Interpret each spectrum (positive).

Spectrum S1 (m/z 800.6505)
(146.9825,13)  (184.0735,100)  (185.0836,7)  (195.0021,10)  (196.0114,7)  (339.2950,7)  (443.2489,7)  (459.2470,7)  (603.5366,6)(C39H71O4+)  (604.5345,5)
(619.4665,8)(C34H68O7P+)  (786.5962,8)  (787.6041,11)  (788.6274,10)  (796.6144,12)  (797.5367,10)  (797.6256,13)  (798.5512,14)  (798.6443,20)  (800.6477,16)(C46H91NO7P+ precursor)
Assignment: Likely the lipid PC O-38:2 (C46H90NO7P, [M+H]+). Observed at 815 s.

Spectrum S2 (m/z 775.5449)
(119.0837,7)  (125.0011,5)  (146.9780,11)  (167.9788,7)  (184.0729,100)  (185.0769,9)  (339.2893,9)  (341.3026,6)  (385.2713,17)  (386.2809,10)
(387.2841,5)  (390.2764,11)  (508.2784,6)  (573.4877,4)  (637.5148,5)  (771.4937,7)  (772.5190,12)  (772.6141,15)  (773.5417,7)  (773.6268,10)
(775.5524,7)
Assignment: Tentative composition C45H77NO7P+. What was isolated is the M+1 isotope of that ion. Observed at 826 s.

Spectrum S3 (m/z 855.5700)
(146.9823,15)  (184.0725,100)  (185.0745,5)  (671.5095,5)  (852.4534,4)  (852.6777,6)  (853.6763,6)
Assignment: Tentative composition C48H82NNaO8P+. What was isolated is the M+1 isotope of that ion. Observed at 826 s.

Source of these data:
Organism: Homo sapiens
Mass spectrometer: maXis
Extract: ethyl acetate:methanol:water 2:2:1
Clinical group: cystic fibrosis
Material: lung tissue
Dataset: Cystic Fibrosis Human lung tissue
MassIVE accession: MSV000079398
